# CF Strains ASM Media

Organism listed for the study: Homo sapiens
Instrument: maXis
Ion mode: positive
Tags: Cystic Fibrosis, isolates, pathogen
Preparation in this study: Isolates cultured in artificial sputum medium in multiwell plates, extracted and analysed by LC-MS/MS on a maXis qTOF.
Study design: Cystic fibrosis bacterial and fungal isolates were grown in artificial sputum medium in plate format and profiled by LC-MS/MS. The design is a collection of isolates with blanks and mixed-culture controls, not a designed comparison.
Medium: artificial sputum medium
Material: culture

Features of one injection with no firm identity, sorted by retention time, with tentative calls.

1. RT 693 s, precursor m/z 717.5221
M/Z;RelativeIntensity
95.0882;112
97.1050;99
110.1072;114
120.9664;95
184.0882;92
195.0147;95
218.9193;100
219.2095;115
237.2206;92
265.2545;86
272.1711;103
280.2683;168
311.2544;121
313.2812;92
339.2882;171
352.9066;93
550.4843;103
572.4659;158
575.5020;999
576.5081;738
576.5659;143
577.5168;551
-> A weak lead: PE 34:2, C39H74NO8P, [M+H]+. The selected precursor is its M+1 isotope peak.

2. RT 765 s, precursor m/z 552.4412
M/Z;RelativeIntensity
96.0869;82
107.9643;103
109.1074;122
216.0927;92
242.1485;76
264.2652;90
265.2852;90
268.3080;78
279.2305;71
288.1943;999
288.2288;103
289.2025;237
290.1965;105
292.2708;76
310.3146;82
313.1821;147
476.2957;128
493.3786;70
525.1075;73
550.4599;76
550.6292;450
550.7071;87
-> Ion formula probably C36H58NO3+.
Peak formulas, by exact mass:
279.2305 C18H31O2+
288.1943 C18H26NO2+
313.1821 C20H25O3+

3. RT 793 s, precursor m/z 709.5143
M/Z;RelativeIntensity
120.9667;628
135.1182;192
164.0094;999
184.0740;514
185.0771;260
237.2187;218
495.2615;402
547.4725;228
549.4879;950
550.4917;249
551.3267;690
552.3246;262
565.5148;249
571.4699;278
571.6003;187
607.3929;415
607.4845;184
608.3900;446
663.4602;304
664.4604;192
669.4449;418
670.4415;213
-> Mass differences fit C2H7N to 664.4604. Low-mass fragments fit 135.1182 C10H15+.
